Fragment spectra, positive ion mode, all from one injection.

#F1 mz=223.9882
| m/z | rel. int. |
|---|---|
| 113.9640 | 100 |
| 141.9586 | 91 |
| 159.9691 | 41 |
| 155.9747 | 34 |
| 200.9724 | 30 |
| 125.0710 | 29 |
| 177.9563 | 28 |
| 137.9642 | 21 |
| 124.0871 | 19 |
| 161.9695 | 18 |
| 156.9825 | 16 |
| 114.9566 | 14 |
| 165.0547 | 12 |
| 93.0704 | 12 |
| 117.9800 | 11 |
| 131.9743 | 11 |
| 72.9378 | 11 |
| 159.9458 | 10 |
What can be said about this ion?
Likely inorganic or metal-containing ion. It comes off at 5.2 min.

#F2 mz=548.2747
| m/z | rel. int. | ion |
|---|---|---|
| 505.2326 | 100 | C25H39NaO7P+ |
| 120.9663 | 58 |  |
| 195.0027 | 36 | C3H9NaO6P+ |
| 487.2220 | 33 | C25H37NaO6P+ |
| 506.2360 | 29 |  |
| 145.9976 | 23 | C2H6NNaO3P+ |
| 79.0548 | 23 | C6H7+ |
| 176.9925 | 20 | C3H7NaO5P+ |
| 548.2754 | 19 | C27H44NNaO7P+ precursor |
| 91.0546 | 17 | C7H7+ |
| 95.0860 | 17 | C7H11+ |
| 425.2661 | 16 |  |
| 93.0704 | 15 | C7H9+ |
| 81.0705 | 15 | C6H9+ |
| 407.2555 | 14 | C25H36NaO3+ |
| 105.0703 | 14 | C8H9+ |
| 131.0856 | 12 | C10H11+ |
| 67.0549 | 12 | C5H7+ |
What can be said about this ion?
Probably LPE 22:6, C27H44NO7P, as [M+Na]+. It comes off at 5.1 min.

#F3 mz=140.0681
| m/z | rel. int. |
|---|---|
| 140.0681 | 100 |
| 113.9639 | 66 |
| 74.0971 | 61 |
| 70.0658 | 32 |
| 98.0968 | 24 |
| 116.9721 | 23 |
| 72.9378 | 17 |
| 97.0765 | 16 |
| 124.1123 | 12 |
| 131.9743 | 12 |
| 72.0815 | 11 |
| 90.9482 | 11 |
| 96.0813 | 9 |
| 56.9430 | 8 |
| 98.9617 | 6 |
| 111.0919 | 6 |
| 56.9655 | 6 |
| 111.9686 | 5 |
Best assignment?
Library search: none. No formula scored well. It comes off at 5.2 min.

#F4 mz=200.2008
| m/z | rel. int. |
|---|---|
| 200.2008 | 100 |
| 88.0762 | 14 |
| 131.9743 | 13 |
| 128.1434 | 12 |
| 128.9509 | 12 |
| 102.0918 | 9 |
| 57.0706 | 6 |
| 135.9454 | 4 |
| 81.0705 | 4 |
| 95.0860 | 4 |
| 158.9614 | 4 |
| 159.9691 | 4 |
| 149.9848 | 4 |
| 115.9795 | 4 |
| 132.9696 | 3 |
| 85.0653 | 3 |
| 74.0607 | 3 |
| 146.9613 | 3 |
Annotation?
Ion C12H26NO+, likely [M+H]+ of C12H25NO; structure open. It comes off at 5.2 min.

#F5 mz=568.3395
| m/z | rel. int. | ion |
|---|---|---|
| 184.0733 | 100 | C5H15NO4P+ |
| 88.0398 | 42 | C3H6NO2+ |
| 106.0502 | 24 | C3H8NO3+ |
| 98.9846 | 15 | H4O4P+ |
| 385.2733 | 14 | C25H37O3+ |
| 86.0969 | 13 | C5H12N+ |
| 93.0703 | 10 | C7H9+ |
| 91.0547 | 10 | C7H7+ |
| 67.0549 | 9 | C5H7+ |
| 79.0548 | 9 | C6H7+ |
| 105.0702 | 9 | C8H9+ |
| 81.0704 | 8 | C6H9+ |
| 131.0856 | 8 | C10H11+ |
| 60.0452 | 8 | C2H6NO+ |
| 119.0857 | 8 | C9H11+ |
| 145.1011 | 7 | C11H13+ |
| 155.0103 | 6 | C3H8O5P+ |
| 95.0860 | 6 | C7H11+ |
Which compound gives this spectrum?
Ion C30H51NO7P+, likely [M+H]+ of C30H50NO7P; structure open. It comes off at 5.1 min.

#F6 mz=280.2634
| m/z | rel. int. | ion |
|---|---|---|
| 95.0860 | 100 | C7H11+ |
| 81.0705 | 97 | C6H9+ |
| 69.0706 | 85 | C5H9+ |
| 83.0861 | 74 | C6H11+ |
| 109.1015 | 67 | C8H13+ |
| 67.0549 | 59 | C5H7+ |
| 97.1016 | 51 | C7H13+ |
| 245.2261 | 43 | C18H29+ |
| 55.0550 | 39 | C4H7+ |
| 57.0707 | 38 | C4H9+ |
| 263.2368 | 37 | C18H31O+ |
| 133.1012 | 35 | C10H13+ |
| 123.1169 | 34 | C9H15+ |
| 71.0862 | 34 | C5H11+ |
| 107.0859 | 33 | C8H11+ |
| 121.1014 | 33 | C9H13+ |
| 147.1168 | 29 | C11H15+ |
| 280.2630 | 28 | C18H34NO+ precursor |
Best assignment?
A weak lead: FA 18:2 amide, C18H33NO, [M+H]+. It comes off at 5.1 min.

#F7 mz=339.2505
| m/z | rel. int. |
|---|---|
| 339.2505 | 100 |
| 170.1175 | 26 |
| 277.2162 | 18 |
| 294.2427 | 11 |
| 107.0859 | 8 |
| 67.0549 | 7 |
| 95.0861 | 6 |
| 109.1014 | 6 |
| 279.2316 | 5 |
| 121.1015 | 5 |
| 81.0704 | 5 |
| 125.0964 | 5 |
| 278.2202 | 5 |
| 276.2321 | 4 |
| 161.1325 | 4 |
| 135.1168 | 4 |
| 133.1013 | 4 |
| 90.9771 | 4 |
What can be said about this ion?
Ion C18H36NaO4+, likely [M+Na]+ of C18H36O4; structure open. It comes off at 5.1 min.

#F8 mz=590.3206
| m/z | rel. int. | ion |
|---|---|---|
| 104.1074 | 100 | C5H14NO+ |
| 146.9816 | 90 | C2H5NaO4P+ |
| 207.9981 | 56 | C3H8NNaO6P+ |
| 86.0969 | 54 | C5H12N+ |
| 505.2319 | 40 |  |
| 120.9662 | 40 |  |
| 195.0026 | 25 | C3H9NaO6P+ |
| 176.9922 | 24 | C3H7NaO5P+ |
| 67.0549 | 23 | C5H7+ |
| 93.0704 | 22 | C7H9+ |
| 407.2563 | 21 |  |
| 105.0703 | 20 | C8H9+ |
| 81.0704 | 20 | C6H9+ |
| 91.0546 | 20 | C7H7+ |
| 487.2218 | 20 | C25H37NaO6P+ |
| 95.0860 | 19 | C7H11+ |
| 79.0548 | 19 | C6H7+ |
| 119.0855 | 19 | C9H11+ |
Identity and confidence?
Tentative composition C30H50NNaO7P+. Another ion of the same compound would help confirm this. It comes off at 5.1 min.

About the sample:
Organism or sample type: Homo sapiens
Acquired on: Q Exactive
Study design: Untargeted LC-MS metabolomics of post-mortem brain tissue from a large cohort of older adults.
Material: brain tissue
Study: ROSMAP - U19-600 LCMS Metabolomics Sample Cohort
Tags: brain
